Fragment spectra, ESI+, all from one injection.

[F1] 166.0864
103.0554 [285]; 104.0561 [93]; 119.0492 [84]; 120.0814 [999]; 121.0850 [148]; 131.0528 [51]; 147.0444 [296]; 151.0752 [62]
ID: Mass differences fit CH2O2 to 120.0814. [M+H]+ of C9H11NO2, probably Phenylalanine, NC(Cc1ccccc1)C(=O)O. Likely class: Carboxylic acids and derivatives. tR 32 s.
Possible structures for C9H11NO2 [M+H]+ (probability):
Phenylalanine, NC(Cc1ccccc1)C(=O)O, p=88%
none of these, p=12%

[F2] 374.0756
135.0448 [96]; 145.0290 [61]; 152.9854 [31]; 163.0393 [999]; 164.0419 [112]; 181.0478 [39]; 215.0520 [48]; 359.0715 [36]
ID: No annotation. tR 125 s.

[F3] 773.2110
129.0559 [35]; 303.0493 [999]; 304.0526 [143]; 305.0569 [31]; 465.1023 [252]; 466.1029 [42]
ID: Assigned ions: 465.1023 C21H21O12+, 303.0493 C15H11O7+. Tentatively CC1OC(OCC2OC(Oc3cc(O)c4c(=O)c(OC5OC(CO)C(O)C(O)C5O)c(-c5ccc(O)c(O)c5)oc4c3)C(O)C(O)C2O)C(O)C(O)C1O or a related isomer (C33H40O21, [M+H]+). Likely class: Flavonoids. tR 133 s.

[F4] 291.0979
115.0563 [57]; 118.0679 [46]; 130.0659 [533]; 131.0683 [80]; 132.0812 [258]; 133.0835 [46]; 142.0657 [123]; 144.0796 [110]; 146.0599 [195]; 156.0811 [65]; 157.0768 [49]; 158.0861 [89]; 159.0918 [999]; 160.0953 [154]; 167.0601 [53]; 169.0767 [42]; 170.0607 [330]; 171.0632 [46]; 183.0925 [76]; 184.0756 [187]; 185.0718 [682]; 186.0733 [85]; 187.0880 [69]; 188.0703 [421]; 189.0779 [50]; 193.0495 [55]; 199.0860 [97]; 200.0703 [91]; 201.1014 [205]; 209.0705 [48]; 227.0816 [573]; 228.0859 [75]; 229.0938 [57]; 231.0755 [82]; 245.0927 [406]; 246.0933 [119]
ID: Mass differences fit CH2O2 to 245.0927, CH2O2 + H2O to 227.0816. Peaks explained: 227.0816 C13H11N2O2+, 185.0718 C11H9N2O+, 159.0918 C10H11N2+, 130.0659 C9H8N+. [M+H]+ of C14H14N2O5; best candidate, uncertain: Malonyltryptophan, O=C(O)CC(=O)NC(Cc1c[nH]c2ccccc12)C(=O)O. Likely class: Carboxylic acids and derivatives. tR 164 s.
Possible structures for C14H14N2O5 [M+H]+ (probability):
Malonyltryptophan, O=C(O)CC(=O)NC(Cc1c[nH]c2ccccc12)C(=O)O, p=67%
none of these, p=33%

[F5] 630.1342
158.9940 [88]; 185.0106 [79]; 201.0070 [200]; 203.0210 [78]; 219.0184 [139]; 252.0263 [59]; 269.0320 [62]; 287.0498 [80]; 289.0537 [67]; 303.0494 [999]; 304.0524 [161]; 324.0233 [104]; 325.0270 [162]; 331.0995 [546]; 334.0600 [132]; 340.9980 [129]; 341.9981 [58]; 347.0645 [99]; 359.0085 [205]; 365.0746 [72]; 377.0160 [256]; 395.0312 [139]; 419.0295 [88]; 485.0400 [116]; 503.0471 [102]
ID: Formula candidates: C25H28NO18+ (100% of fragment height). tR 167 s.

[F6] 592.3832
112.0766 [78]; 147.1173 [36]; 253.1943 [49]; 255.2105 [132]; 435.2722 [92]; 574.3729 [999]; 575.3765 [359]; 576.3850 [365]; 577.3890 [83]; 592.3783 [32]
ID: Mass differences fit H2O to 574.3729. Peaks explained: 574.3729 C33H52NO7+, 255.2105 C19H27+. Best ion formula, uncertain: C33H54NO8+. Likely class: Steroids and steroid derivatives. tR 173 s.

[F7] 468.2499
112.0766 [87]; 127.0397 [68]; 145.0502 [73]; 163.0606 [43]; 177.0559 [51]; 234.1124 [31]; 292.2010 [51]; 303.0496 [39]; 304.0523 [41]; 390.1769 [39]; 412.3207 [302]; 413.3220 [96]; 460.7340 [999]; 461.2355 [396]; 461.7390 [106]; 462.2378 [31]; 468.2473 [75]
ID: Composition C26H34N3O5+; not identified further. This scan alone may not settle the call. Some main peaks are unassigned, so the spectrum may be mixed. tR 174 s.

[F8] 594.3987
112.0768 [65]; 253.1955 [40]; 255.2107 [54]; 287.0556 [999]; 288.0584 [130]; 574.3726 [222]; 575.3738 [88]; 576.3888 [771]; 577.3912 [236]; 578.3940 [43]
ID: Mass differences fit H2O to 576.3888. Fragment formulas: 576.3888 C33H54NO7+, 287.0556 C15H11O6+, 255.2107 C19H27+, 112.0768 C6H10NO+. Best ion formula, uncertain: C33H56NO8+. Likely class: Steroids and steroid derivatives. tR 178 s.

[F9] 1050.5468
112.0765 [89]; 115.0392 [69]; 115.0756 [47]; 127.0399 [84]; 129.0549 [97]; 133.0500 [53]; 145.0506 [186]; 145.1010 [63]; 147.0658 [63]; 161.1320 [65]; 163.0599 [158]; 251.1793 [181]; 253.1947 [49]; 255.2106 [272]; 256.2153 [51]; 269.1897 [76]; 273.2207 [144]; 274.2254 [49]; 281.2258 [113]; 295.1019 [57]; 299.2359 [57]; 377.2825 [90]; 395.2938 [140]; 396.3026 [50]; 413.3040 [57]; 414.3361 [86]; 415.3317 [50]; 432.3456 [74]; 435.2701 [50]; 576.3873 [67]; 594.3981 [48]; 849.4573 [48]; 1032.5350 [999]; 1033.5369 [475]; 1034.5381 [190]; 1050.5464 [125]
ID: Mass differences fit H2O to 1032.5350. Peaks explained: 1032.5350 C50H82NO21+, 255.2106 C19H27+, 251.1793 C19H23+, 145.0506 C6H9O4+. Likely formula C50H83NO22 ([M+H]+, ion C50H84NO22+). Likely class: Steroids and steroid derivatives. tR 182 s.
Possible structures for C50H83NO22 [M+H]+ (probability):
Lycoperoside H, CC1CNC2C(C)C3C(CC4C5CCC6CC(OC7OC(CO)C(OC8OC(CO)C(O)C(OC9OCC(O)C(O)C9O)C8OC8OC(CO)C(O)C(O)C8O)C(O)C7O)CCC6(C)C5CCC43C)OC2(O)C1, p=10%
CC1CNC2(OC3CC4C5CCC6CC(OC7OC(CO)C(OC8OC(CO)C(O)C(OC9OCC(O)C(O)C9O)C8OC8OC(CO)C(O)C(O)C8O)C(O)C7O)CCC6(C)C5CCC4(C)C3C2C)C(O)C1 (in silico), p=8%
CC1CCC2(CC3OC4C5CCC6CC(OC7OC(CO)C(OC8C(CO)OC(O)C(OOC9OC(CO)C(O)C(O)C9O)C8OC8CC(O)C(O)C(O)O8)C(O)C7O)CCC6(C)C5CCC4(C)C3C2C)NC1, p=4%
none of these, p=78%

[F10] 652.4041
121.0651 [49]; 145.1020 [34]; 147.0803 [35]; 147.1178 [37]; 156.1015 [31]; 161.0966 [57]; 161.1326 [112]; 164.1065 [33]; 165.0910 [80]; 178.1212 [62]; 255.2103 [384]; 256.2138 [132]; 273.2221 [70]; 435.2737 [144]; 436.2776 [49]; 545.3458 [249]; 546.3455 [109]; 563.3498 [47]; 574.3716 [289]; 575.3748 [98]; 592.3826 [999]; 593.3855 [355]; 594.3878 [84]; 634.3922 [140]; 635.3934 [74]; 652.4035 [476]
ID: Mass differences fit H2O to 634.3922, C2H4O2 to 592.3826. Fragment formulas: 592.3826 C33H54NO8+, 574.3716 C33H52NO7+, 255.2103 C19H27+. Likely formula C35H57NO10 ([M+H]+, ion C35H58NO10+). tR 190 s.
Possible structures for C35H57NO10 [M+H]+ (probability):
CC(=O)OC1CC(CO)CNC12OC1CC3C4CCC5CC(OC6OC(CO)C(O)C(O)C6O)CCC5(C)C4CCC3(C)C1C2C (in silico), p=21%
none of these, p=79%

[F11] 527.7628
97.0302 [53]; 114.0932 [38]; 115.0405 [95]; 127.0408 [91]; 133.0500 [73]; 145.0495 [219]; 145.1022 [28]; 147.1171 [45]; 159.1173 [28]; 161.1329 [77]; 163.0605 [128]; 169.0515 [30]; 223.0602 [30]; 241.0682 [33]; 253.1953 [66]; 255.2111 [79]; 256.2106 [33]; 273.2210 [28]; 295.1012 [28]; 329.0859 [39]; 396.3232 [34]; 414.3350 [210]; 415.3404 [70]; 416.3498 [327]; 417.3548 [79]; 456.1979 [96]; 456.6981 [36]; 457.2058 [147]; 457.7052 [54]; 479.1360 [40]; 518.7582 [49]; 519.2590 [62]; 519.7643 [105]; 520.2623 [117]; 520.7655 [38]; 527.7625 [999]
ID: Small ions: 145.1022 C11H13+, 114.0932 C6H12NO+, 97.0302 C5H5O2+. tR 191 s.

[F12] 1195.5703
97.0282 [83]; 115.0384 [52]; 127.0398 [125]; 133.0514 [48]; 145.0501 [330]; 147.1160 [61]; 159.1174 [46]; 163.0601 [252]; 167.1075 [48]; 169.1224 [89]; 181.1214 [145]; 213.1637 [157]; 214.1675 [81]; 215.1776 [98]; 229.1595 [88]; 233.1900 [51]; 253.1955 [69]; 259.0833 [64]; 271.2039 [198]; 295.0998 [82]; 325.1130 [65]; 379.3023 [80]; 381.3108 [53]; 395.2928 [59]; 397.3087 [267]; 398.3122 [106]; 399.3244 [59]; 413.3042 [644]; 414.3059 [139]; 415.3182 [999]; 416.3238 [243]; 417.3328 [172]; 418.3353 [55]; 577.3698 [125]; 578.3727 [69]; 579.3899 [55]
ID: Tentatively CC(CCC1(O)OC2CC3C4CC=C5CC(OC6OC(CO)C(OC7OC(CO)C(O)C(OC8OCC(O)C(O)C8O)C7OC7OC(CO)C(O)C(O)C7O)C(O)C6O)CCC5(C)C4CCC3(C)C2C1C)COC1OC(CO)C(O)C(O)C1O or a related isomer (C56H92O28, [M+H-H2O]+). Likely class: Steroids and steroid derivatives. tR 199 s.

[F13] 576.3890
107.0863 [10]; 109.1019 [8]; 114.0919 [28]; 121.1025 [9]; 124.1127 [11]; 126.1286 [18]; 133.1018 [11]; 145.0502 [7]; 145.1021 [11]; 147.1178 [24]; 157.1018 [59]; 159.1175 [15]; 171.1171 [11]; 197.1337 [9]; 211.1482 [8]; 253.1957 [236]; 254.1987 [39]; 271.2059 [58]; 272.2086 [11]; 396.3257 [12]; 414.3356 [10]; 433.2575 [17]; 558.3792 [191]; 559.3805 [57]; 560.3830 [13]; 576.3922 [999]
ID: Mass differences fit H2O to 558.3792. Fragments: 558.3792 C33H52NO6+, 253.1957 C19H25+. Tentatively 3beta-{O-glucopyranosyloxy}-22alphaN-spirosol-5-ene, CC1CCC2(NC1)OC1CC3C4CC=C5CC(OC6OC(CO)C(O)C(O)C6O)CCC5(C)C4CCC3(C)C1C2C or a related isomer (C33H53NO7, [M+H]+). tR 203 s.
Possible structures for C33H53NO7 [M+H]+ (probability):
3beta-{O-glucopyranosyloxy}-22alphaN-spirosol-5-ene, CC1CCC2(NC1)OC1CC3C4CC=C5CC(OC6OC(CO)C(O)C(O)C6O)CCC5(C)C4CCC3(C)C1C2C, p=51%
none of these, p=49%

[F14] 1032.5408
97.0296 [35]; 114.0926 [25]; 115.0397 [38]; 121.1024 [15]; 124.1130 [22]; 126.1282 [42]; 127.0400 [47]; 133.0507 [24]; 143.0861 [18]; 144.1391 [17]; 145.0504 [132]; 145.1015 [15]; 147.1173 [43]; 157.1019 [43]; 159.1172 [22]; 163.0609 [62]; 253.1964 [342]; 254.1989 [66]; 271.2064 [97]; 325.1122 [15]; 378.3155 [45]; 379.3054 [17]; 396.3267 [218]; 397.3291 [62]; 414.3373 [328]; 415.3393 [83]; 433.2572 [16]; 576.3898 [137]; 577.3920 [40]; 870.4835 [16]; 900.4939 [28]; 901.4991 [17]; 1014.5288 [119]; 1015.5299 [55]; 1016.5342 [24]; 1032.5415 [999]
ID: Mass differences fit H2O to 1014.5288. Main product ions: 576.3898 C33H54NO7+, 414.3373 C27H44NO2+, 396.3267 C27H42NO+, 253.1964 C19H25+. [M+H]+ of C50H81NO21; probably Dehydrotomatine, CC1CCC2(NC1)OC1CC3C4CC=C5CC(OC6OC(CO)C(OC7OC(CO)C(O)C(OC8OCC(O)C(O)C8O)C7OC7OC(CO)C(O)C(O)C7O)C(O)C6O)CCC5(C)C4CCC3(C)C1C2C or a near isomer. Likely class: Steroids and steroid derivatives. tR 204 s.
Possible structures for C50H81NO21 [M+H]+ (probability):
Dehydrotomatine, CC1CCC2(NC1)OC1CC3C4CC=C5CC(OC6OC(CO)C(OC7OC(CO)C(O)C(OC8OCC(O)C(O)C8O)C7OC7OC(CO)C(O)C(O)C7O)C(O)C6O)CCC5(C)C4CCC3(C)C1C2C, p=44%
none of these, p=56%

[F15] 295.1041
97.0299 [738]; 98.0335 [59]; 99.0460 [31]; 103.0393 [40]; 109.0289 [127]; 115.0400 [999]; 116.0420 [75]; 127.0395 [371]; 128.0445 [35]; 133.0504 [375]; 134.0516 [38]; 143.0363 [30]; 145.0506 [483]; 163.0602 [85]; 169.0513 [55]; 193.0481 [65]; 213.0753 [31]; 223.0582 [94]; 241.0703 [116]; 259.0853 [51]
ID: Mass differences fit C6H10O5 to 133.0504, C6H12O6 to 115.0400. Peaks explained: 145.0506 C6H9O4+, 133.0504 C5H9O4+, 127.0395 C6H7O3+, 115.0400 C5H7O3+, 109.0289 C6H5O2+, 97.0299 C5H5O2+. Likely formula C11H18O9 ([M+H]+, ion C11H19O9+). tR 207 s.
Possible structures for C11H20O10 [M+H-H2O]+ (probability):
Vicianose, OC1COC(OCC2OC(O)C(O)C(O)C2O)C(O)C1O, p=12%
none of these, p=88%

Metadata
Organism or sample type: Solanum lycopersicum
Mass spectrometer: maXis
Study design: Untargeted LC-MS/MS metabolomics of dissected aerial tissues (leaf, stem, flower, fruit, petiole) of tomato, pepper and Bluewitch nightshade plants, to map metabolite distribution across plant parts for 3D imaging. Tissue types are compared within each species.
Method: maXis QTOF, C18, positive mode
Material: flower
Project: 3D Nightshade MaXis
